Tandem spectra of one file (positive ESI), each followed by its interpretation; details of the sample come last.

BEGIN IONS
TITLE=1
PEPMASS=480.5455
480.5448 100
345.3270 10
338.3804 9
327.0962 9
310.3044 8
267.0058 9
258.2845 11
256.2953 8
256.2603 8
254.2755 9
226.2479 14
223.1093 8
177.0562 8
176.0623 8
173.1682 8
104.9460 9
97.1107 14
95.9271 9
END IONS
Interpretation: Tentative composition C33H70N+. This scan alone may not settle the call. Retention 734 s.

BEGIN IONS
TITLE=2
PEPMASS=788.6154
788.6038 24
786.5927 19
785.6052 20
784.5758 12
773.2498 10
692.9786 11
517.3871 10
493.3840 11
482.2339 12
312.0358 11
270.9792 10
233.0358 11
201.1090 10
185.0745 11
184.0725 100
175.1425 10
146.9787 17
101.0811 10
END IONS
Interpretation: Likely the lipid PC 36:1 (C44H86NO8P, [M+H]+). Retention 742 s.

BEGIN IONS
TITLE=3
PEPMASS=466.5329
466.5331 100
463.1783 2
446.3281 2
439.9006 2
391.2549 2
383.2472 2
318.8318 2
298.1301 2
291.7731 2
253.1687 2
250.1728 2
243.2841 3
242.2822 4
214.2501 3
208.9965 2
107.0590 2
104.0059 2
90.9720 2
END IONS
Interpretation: Tentative composition C32H68N+. Retention 747 s.

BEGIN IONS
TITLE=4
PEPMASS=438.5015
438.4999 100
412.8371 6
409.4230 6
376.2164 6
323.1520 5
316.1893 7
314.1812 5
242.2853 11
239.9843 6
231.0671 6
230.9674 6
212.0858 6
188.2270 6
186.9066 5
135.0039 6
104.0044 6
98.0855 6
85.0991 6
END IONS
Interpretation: Tentative composition C30H64N+. This scan alone may not settle the call. Retention 747 s.

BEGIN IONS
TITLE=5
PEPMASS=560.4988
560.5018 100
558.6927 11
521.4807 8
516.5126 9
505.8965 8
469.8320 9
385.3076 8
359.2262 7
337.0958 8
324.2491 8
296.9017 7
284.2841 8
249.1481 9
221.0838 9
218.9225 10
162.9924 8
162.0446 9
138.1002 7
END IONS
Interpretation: Ion formula C34H67NNaO3+; adduct and structure open. Another ion of the same compound would help confirm this. Retention 757 s.

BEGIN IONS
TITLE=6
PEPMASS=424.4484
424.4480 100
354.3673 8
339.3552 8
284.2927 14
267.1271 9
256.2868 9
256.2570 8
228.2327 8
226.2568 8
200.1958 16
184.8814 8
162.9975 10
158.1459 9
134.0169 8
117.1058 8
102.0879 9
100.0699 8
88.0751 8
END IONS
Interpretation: Tentative composition C28H58NO+. This scan alone may not settle the call. Retention 757 s.

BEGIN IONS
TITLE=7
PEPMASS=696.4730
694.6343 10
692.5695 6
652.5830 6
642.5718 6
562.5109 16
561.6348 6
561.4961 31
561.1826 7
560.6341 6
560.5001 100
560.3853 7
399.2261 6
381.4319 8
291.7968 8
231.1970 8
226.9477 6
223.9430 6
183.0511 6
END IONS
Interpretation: Candidate ion formulas, none certain: C35H72NO8P2+ (67% of fragment height). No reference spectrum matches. Retention 759 s.

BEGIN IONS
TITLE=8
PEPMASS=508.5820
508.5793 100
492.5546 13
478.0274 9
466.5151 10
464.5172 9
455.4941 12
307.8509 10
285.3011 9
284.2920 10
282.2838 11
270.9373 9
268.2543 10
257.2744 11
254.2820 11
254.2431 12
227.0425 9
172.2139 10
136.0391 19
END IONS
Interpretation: Tentative composition C35H74N+. This scan alone may not settle the call. Retention 762 s.

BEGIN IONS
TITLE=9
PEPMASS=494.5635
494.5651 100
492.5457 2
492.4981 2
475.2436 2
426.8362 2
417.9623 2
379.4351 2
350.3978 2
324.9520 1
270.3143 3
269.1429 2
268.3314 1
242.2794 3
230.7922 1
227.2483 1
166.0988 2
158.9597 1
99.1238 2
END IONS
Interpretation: Tentative composition C34H72N+. This scan alone may not settle the call. Retention 766 s.

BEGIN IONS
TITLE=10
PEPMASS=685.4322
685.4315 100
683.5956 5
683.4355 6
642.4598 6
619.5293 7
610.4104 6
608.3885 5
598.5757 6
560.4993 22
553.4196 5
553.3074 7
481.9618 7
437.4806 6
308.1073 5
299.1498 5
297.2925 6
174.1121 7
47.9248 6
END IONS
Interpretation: Ion formula C42H63NaO4P+; adduct and structure open. Another ion of the same compound would help confirm this. Retention 778 s.

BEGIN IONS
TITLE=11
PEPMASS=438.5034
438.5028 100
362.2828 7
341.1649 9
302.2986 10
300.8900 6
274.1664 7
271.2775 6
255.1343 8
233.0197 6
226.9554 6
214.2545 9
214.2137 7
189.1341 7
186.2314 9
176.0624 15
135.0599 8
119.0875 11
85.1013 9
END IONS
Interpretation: Tentative composition C30H64N+. Retention 784 s.

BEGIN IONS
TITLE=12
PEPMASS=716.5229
578.5160 21
577.5161 100 C37H69O4+
576.5114 35 C33H71NO4P+
575.5068 66
550.4415 10
472.8980 9
337.2733 14 C21H37O3+
313.2720 12 C19H37O3+
265.2534 9 C18H33O+
226.9495 11
216.0707 13
184.0717 39
123.1168 14 C9H15+
109.1009 14 C8H13+
95.0822 9
90.9740 14
74.1070 9
71.0602 10
END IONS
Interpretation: Tentative composition C39H75NO8P+. Likely class: Glycerophospholipids. Confidence 0.88. Retention 791 s.

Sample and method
Organism listed for the study: Homo sapiens
Acquired on: maXis
Preparation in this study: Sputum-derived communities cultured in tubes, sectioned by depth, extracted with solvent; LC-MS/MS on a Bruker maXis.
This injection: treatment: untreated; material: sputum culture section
Dataset: 3D WinCF Tubes
